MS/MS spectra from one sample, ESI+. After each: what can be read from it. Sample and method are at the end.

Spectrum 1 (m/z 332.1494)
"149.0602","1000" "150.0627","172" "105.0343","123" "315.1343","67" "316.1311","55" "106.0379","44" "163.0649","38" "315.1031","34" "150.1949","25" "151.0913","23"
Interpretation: Composition C18H22NO5+; not identified further. This scan alone may not settle the call. Estimated probability 0.96. RT = 4.7 min.
Ranked candidates for C18H18O5 [M+NH4]+: 0.30 Diethylene glycol dibenzoate, O=C(OCCOCCOC(=O)c1ccccc1)c1ccccc1; 0.70 not listed
Peak assignments: 105.0343: C7H5O+; 149.0602: C9H9O2+ (loss of C9H13NO3)

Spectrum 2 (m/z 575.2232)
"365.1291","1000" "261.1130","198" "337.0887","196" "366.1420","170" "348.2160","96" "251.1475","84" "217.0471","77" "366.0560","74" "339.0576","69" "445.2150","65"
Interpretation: Best ion formula, uncertain: C31H36NaO9+. This scan alone may not settle the call. Much of the strong signal is not assigned to this ion. RT = 6.5 min

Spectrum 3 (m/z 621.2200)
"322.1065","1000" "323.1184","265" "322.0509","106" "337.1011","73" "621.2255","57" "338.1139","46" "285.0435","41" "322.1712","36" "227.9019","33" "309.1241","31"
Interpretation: Likely formula C17H17NO4 ([2M+Na]+, ion C34H34N2NaO8+). This ion alone may not settle the call. Estimated probability 0.81. RT = 4.6 min.
Peak assignments: 338.1139: C21H17NNaO2+; 621.2255: C34H34N2NaO8+ (precursor)

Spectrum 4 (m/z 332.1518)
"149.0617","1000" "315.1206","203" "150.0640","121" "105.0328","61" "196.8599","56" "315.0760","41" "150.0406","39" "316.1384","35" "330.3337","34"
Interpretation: Best ion formula, uncertain: C18H22NO5+. This scan alone may not settle the call. Much of the strong signal is not assigned to this ion. RT = 8.0 min

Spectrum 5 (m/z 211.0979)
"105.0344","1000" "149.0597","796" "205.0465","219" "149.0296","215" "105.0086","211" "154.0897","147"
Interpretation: [M+H]+ of C11H14O4, probably 2-(2-Hydroxyethoxy)ethyl benzoate, O=C(OCCOCCO)c1ccccc1. Class: Benzene and substituted derivatives. Estimated probability 0.80. RT = 4.7 min.
Ranked candidates for C11H14O4 [M+H]+: 0.80 2-(2-Hydroxyethoxy)ethyl benzoate, O=C(OCCOCCO)c1ccccc1; 0.20 not listed
Peak assignments: 105.0344: C7H5O+ benzoyl; 149.0597: C9H9O2+ (piece *CCOC(=O)c1ccccc1)

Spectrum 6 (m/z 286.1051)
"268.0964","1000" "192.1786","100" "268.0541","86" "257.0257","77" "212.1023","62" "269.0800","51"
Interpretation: Likely formula C16H15NO4 ([M+H]+, ion C16H16NO4+). Estimated probability 0.71. RT = 4.5 min.
Ranked candidates for C16H15NO4 [M+H]+: 0.50 Coumarin 343, O=C(O)c1cc2cc3c4c(c2oc1=O)CCCN4CCC3; 0.50 not listed
Peak assignments: 268.0964: C16H14NO3+ (loss of H2O); 269.0800: C16H13O4+ (loss of NH3)

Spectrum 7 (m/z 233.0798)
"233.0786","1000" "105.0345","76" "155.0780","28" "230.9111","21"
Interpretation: Likely formula C11H14O4 ([M+Na]+, ion C11H14NaO4+). This ion alone may not settle the call. Estimated probability 0.82. RT = 6.4 min.
Peak assignments: 105.0345: C7H5O+ (loss of C4H9NaO3); 233.0786: C11H14NaO4+ (precursor)

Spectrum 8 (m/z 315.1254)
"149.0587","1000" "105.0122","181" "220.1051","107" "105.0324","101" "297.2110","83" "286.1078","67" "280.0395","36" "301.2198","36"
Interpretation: [M+H]+ of C18H18O5, probably Diethylene glycol dibenzoate, O=C(OCCOCCOC(=O)c1ccccc1)c1ccccc1. This scan alone may not settle the call. Estimated probability 0.83. RT = 8.0 min.
Ranked candidates for C18H18O5 [M+H]+: 0.83 Diethylene glycol dibenzoate, O=C(OCCOCCOC(=O)c1ccccc1)c1ccccc1; 0.17 not listed
Peak assignments: 105.0324: C7H5O+ benzoyl; 149.0587: C9H9O2+ (piece *CCOC(=O)c1ccccc1)

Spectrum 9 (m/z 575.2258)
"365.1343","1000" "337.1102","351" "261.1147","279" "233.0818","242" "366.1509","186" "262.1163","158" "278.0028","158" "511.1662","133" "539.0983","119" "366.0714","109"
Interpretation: Likely formula C31H36O9 ([M+Na]+, ion C31H36NaO9+). This scan alone may not settle the call. Estimated probability 0.72. RT = 4.4 min.
Peak assignments: 233.0818: C13H13O4+; 261.1147: C15H17O4+; 337.1102: C20H17O5+; 365.1343: C20H22NaO5+

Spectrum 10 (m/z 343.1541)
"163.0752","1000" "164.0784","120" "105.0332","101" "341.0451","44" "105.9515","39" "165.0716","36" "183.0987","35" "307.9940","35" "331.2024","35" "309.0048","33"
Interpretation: [M+H]+ of C20H22O5; best candidate, uncertain: Di(propylene glycol) dibenzoate, CC(COCC(C)OC(=O)c1ccccc1)OC(=O)c1ccccc1. This scan alone may not settle the call. Estimated probability 0.51. RT = 5.4 min.
Ranked candidates for C20H22O5 [M+H]+: 0.51 Di(propylene glycol) dibenzoate, CC(COCC(C)OC(=O)c1ccccc1)OC(=O)c1ccccc1; 0.08 2-(2-benzoyloxypropoxy)propyl benzoate, CC(COC(=O)c1ccccc1)OCC(C)OC(=O)c1ccccc1; 0.04 3-(3-benzoyloxypropoxy)propyl benzoate, O=C(OCCCOCCCOC(=O)c1ccccc1)c1ccccc1; 0.37 not listed
Peak assignments: 105.0332: C7H5O+; 163.0752: C10H11O2+ (loss of C10H12O3)

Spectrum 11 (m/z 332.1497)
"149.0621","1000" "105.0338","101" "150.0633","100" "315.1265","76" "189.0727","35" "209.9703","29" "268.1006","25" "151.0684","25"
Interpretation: Composition C18H22NO5+; not identified further. This scan alone may not settle the call. Much of the strong signal is not assigned to this ion. RT = 5.8 min

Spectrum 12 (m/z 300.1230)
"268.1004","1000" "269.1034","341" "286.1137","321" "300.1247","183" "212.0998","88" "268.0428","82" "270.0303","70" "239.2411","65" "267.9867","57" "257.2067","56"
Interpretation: Composition C17H18NO4+; not identified further. This scan alone may not settle the call. Much of the strong signal is not assigned to this ion. RT = 4.7 min

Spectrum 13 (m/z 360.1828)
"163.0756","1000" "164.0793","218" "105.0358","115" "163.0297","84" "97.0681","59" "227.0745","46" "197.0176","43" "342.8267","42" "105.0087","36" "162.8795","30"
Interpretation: [M+NH4]+ of C20H22O5; probably Di(propylene glycol) dibenzoate, CC(COCC(C)OC(=O)c1ccccc1)OC(=O)c1ccccc1 or a near isomer. Class: Benzene and substituted derivatives. This scan alone may not settle the call. Estimated probability 0.78. RT = 6.4 min.
Ranked candidates for C20H22O5 [M+NH4]+: 0.46 Di(propylene glycol) dibenzoate, CC(COCC(C)OC(=O)c1ccccc1)OC(=O)c1ccccc1; 0.19 2-(2-benzoyloxypropoxy)propyl benzoate, CC(COC(=O)c1ccccc1)OCC(C)OC(=O)c1ccccc1; 0.09 2-(1-benzoyloxypropan-2-yloxy)propyl benzoate, CC(COC(=O)c1ccccc1)OC(C)COC(=O)c1ccccc1; 0.08 3-(3-benzoyloxypropoxy)propyl benzoate, O=C(OCCCOCCCOC(=O)c1ccccc1)c1ccccc1; 0.18 not listed
Peak assignments: 163.0756: C10H11O2+ (loss of C10H15NO3)

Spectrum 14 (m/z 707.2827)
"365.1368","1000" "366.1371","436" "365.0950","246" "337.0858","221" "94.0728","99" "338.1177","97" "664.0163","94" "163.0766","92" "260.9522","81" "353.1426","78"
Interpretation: [2M+Na]+ of C20H22O5; best candidate, uncertain: Di(propylene glycol) dibenzoate, CC(COCC(C)OC(=O)c1ccccc1)OC(=O)c1ccccc1. Class: Benzene and substituted derivatives. This ion alone may not settle the call. Estimated probability 0.57. RT = 5.7 min.
Peak assignments: 163.0766: C10H11O2+

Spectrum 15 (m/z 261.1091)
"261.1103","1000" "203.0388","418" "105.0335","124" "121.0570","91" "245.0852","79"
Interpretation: Composition C13H18NaO4+; not identified further. This ion alone may not settle the call. RT = 5.4 min

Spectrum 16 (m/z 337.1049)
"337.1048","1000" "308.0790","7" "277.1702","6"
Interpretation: Best ion formula, uncertain: C18H18NaO5+. This ion alone may not settle the call. RT = 5.2 min

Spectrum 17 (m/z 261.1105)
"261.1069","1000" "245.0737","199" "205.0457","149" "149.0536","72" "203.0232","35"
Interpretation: Best ion formula, uncertain: C13H18NaO4+. This scan alone may not settle the call. RT = 4.4 min

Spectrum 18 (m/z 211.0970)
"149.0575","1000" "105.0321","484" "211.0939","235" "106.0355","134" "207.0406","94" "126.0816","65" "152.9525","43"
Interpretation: Composition C11H15O4+; not identified further. This scan alone may not settle the call. Much of the strong signal is not assigned to this ion. RT = 5.9 min

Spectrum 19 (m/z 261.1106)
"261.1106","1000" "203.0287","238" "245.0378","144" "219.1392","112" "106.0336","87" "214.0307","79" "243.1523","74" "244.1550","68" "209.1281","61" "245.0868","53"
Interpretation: Best ion formula, uncertain: C13H18NaO4+. This ion alone may not settle the call. RT = 4.9 min

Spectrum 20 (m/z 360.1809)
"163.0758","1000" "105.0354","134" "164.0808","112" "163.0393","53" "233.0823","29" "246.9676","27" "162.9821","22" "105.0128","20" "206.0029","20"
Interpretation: [M+NH4]+ of C20H22O5; best candidate, uncertain: Di(propylene glycol) dibenzoate, CC(COCC(C)OC(=O)c1ccccc1)OC(=O)c1ccccc1. Class: Benzene and substituted derivatives. Estimated probability 0.61. RT = 5.4 min.
Ranked candidates for C20H22O5 [M+NH4]+: 0.61 Di(propylene glycol) dibenzoate, CC(COCC(C)OC(=O)c1ccccc1)OC(=O)c1ccccc1; 0.14 2-(2-benzoyloxypropoxy)propyl benzoate, CC(COC(=O)c1ccccc1)OCC(C)OC(=O)c1ccccc1; 0.06 2-(1-benzoyloxypropan-2-yloxy)propyl benzoate, CC(COC(=O)c1ccccc1)OC(C)COC(=O)c1ccccc1; 0.04 3-(3-benzoyloxypropoxy)propyl benzoate, O=C(OCCCOCCCOC(=O)c1ccccc1)c1ccccc1; 0.15 not listed
Peak assignments: 163.0393: C9H7O3+ (loss of C11H19NO2); 163.0758: C10H11O2+ (loss of C10H15NO3)

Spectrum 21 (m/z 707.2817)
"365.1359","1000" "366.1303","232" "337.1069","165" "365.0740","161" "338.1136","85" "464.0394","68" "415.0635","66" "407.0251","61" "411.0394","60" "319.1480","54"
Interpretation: [2M+Na]+ of C20H22O5; a weak lead is Di(propylene glycol) dibenzoate, CC(COCC(C)OC(=O)c1ccccc1)OC(=O)c1ccccc1 or something close to it. This ion alone may not settle the call. Estimated probability 0.57. RT = 6.3 min.
Peak assignments: 411.0394: C20H11O10+

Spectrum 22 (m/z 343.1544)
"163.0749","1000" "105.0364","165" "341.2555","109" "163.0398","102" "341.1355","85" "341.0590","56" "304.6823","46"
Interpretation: [M+H]+ of C20H22O5; best candidate, uncertain: Di(propylene glycol) dibenzoate, CC(COCC(C)OC(=O)c1ccccc1)OC(=O)c1ccccc1. Class: Benzene and substituted derivatives. This scan alone may not settle the call. Estimated probability 0.56. RT = 8.1 min.
Ranked candidates for C20H22O5 [M+H]+: 0.56 Di(propylene glycol) dibenzoate, CC(COCC(C)OC(=O)c1ccccc1)OC(=O)c1ccccc1; 0.10 2-(2-benzoyloxypropoxy)propyl benzoate, CC(COC(=O)c1ccccc1)OCC(C)OC(=O)c1ccccc1; 0.09 3-(3-benzoyloxypropoxy)propyl benzoate, O=C(OCCCOCCCOC(=O)c1ccccc1)c1ccccc1; 0.08 2-(1-benzoyloxypropan-2-yloxy)propyl benzoate, CC(COC(=O)c1ccccc1)OC(C)COC(=O)c1ccccc1; 0.17 not listed
Peak assignments: 163.0398: C9H7O3+ (loss of C11H16O2); 163.0749: C10H11O2+ (loss of C10H12O3)

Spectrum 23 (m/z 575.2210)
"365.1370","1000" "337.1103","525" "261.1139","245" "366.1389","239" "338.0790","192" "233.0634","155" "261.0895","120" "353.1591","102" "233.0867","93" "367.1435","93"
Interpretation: Likely formula C31H36O9 ([M+Na]+, ion C31H36NaO9+). This scan alone may not settle the call. Estimated probability 0.73. RT = 5.0 min.
Peak assignments: 261.1139: C15H17O4+; 337.1103: C20H17O5+

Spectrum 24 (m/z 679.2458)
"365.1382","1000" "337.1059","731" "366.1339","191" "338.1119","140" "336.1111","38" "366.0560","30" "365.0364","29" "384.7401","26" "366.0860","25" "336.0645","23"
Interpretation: Best ion formula, uncertain: C38H40NaO10+. This ion alone may not settle the call. Estimated probability 0.58. RT = 5.9 min

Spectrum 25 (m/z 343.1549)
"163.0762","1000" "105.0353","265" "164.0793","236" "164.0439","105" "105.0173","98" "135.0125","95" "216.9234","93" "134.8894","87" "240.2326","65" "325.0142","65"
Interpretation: [M+H]+ of C20H22O5; best candidate, uncertain: Di(propylene glycol) dibenzoate, CC(COCC(C)OC(=O)c1ccccc1)OC(=O)c1ccccc1. This scan alone may not settle the call. Estimated probability 0.65. RT = 7.5 min.
Ranked candidates for C20H22O5 [M+H]+: 0.65 Di(propylene glycol) dibenzoate, CC(COCC(C)OC(=O)c1ccccc1)OC(=O)c1ccccc1; 0.08 3-(3-benzoyloxypropoxy)propyl benzoate, O=C(OCCCOCCCOC(=O)c1ccccc1)c1ccccc1; 0.07 2-(2-benzoyloxypropoxy)propyl benzoate, CC(COC(=O)c1ccccc1)OCC(C)OC(=O)c1ccccc1; 0.03 3-(2-benzoyloxypropoxy)propyl benzoate, CC(COCCCOC(=O)c1ccccc1)OC(=O)c1ccccc1; 0.17 not listed
Peak assignments: 105.0173: C3H5O4+; 105.0353: C7H5O+; 163.0762: C10H11O2+ (loss of C10H12O3)

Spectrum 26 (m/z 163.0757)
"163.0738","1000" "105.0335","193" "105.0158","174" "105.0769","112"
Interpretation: Best ion formula, uncertain: C10H11O2+. RT = 6.0 min

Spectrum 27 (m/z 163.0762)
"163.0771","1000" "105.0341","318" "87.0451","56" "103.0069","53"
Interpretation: Best ion formula, uncertain: C10H11O2+. Estimated probability 0.55. RT = 4.5 min.
Ranked candidates for C10H10O2 [M+H]+: 0.26 Allyl benzoate, C=CCOC(=O)c1ccccc1; 0.03 Benzoylacetone, CC(=O)CC(=O)c1ccccc1; 0.71 not listed
Peak assignments: 87.0451: C4H7O2+ (loss of C6H4); 105.0341: C7H5O+ (loss of C3H6O); 163.0771: C10H11O2+ (precursor)

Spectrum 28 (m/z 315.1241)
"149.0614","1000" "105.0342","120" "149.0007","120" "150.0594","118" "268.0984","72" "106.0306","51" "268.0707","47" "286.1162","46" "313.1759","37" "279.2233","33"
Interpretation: [M+H]+ of C18H18O5, probably Diethylene glycol dibenzoate, O=C(OCCOCCOC(=O)c1ccccc1)c1ccccc1. Estimated probability 0.86. RT = 6.3 min.
Ranked candidates for C18H18O5 [M+H]+: 0.86 Diethylene glycol dibenzoate, O=C(OCCOCCOC(=O)c1ccccc1)c1ccccc1; 0.14 not listed
Peak assignments: 105.0342: C7H5O+ benzoyl; 149.0614: C9H9O2+ (piece *CCOC(=O)c1ccccc1)

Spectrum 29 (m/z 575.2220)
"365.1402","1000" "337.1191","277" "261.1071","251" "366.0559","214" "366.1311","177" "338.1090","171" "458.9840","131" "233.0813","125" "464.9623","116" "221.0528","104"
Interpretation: Likely formula C31H36O9 ([M+Na]+, ion C31H36NaO9+). This scan alone may not settle the call. Estimated probability 0.71. RT = 5.5 min.
Peak assignments: 233.0813: C13H13O4+; 261.1071: C13H18NaO4+; 337.1191: C22H18NaO2+

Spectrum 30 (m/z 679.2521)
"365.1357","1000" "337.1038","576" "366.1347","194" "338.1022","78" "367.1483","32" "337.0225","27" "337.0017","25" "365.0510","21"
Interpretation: Ranked ion formulas (unconfirmed): C28H43N2O17+ (score 0.09, explains 95%). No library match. RT = 7.0 min

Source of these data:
Acquired on: maXis
Study design: Skin swabs from human donor bodies decomposing outdoors at three facilities across seasons were profiled by untargeted LC-MS/MS. The study links metabolite changes during decomposition with microbial communities and aims to support postmortem interval prediction.
Run type: pooled QC
Method: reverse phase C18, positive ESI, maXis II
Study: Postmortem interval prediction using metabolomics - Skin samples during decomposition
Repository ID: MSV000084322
